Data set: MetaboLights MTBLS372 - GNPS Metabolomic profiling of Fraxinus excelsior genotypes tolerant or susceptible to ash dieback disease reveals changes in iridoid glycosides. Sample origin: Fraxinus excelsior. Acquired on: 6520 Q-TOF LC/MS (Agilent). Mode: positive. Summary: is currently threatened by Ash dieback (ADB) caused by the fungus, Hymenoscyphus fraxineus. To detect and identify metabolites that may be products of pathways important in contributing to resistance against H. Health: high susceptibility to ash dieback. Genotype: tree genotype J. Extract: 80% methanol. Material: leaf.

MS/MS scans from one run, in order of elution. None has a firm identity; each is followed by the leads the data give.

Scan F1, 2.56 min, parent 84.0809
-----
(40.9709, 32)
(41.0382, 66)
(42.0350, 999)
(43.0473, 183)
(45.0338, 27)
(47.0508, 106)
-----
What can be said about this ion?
Ion formula C5H10N+; adduct and structure open. A better scan would help confirm this.

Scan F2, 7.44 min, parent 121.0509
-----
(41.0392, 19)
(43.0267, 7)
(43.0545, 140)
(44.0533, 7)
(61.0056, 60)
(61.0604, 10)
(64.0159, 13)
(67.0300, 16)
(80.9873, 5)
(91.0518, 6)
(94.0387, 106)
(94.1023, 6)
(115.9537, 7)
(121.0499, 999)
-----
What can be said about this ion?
Ion formula C5H5N4+; adduct and structure open.

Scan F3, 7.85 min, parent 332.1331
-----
(57.0288, 26)
(61.0296, 41)
(93.0502, 28)
(97.0314, 72)
(100.0695, 21)
(108.0794, 678) C7H10N+
(108.1303, 51)
(109.0271, 20)
(109.0830, 82)
(134.0600, 22)
(136.0753, 161) C8H10NO+
(152.0683, 999)
(152.1817, 42)
(153.0669, 95)
(154.0699, 27)
(170.0808, 48) C8H12NO3+
(171.0839, 50)
(197.9422, 54)
(240.2687, 24)
(254.0877, 21)
(314.1208, 618) C14H20NO7+
(315.1199, 125)
(316.1053, 37)
(332.1329, 950) C14H22NO8+ precursor
-----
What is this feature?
[M+H]+ of C14H21NO8; a weak lead is Pyridoxine + O-Hex, Cc1ncc(COC2OC(CO)C(O)C(O)C2O)c(CO)c1O or something close to it. Class: Pyridines and derivatives.
Candidates for C14H21NO8 [M+H]+, with the chance of each: Pyridoxine + O-Hex, Cc1ncc(COC2OC(CO)C(O)C(O)C2O)c(CO)c1O 0.23; Cc1ncc(COCC2OC(O)C(O)C(O)C2O)c(CO)c1O 0.06; Cc1ncc(COC2(CO)OC(CO)C(O)C2O)c(CO)c1O 0.04; other 0.67

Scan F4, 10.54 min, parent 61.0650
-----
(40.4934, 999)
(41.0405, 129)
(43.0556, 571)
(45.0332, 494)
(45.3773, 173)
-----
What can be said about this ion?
Ion formula C3H9O+; adduct and structure open. A better scan would help confirm this. Some main peaks are unassigned, so the spectrum may be mixed.

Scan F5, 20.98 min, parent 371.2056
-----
(43.0178, 66) C2H3O+
(43.0508, 35)
(45.0338, 95) C2H5O+
(69.0324, 45) C4H5O+
(85.0300, 128)
(89.0605, 38)
(94.0738, 43)
(95.0491, 999) C6H7O+
(96.0501, 60)
(99.0434, 837) C5H7O2+
(100.0442, 62)
(117.0572, 49)
(121.0574, 36)
(127.0408, 40)
(133.0989, 129)
(145.0432, 33)
(147.0424, 53) C9H7O2+
(151.1125, 41)
(153.0916, 663) C9H13O2+
(154.0978, 56)
(155.1030, 34)
(163.0395, 35)
(173.1324, 101) C13H17+
(177.0518, 59)
(205.0988, 32)
(209.1542, 256) C13H21O2+
(210.1567, 70)
(211.1667, 47)
-----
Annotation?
Ion C19H31O7+, likely [M+H]+ of C19H30O7; structure open.

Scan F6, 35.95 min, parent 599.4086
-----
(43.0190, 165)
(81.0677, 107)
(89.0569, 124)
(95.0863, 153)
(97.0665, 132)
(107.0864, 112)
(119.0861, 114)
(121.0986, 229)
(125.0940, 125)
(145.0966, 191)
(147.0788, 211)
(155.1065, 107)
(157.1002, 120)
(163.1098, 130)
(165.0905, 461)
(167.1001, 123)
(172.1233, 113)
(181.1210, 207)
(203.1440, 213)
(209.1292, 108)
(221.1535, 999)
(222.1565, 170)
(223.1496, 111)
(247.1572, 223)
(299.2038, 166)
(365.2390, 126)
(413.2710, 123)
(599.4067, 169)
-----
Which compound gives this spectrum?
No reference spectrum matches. Formula: undetermined. Small ions: 157.1002 C12H13+, 119.0861 C9H11+, 95.0863 C7H11+.

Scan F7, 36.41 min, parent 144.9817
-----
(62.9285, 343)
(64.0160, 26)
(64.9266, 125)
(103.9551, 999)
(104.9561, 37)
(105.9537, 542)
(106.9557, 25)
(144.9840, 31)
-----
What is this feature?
Reads as inorganic or metal-containing ion.
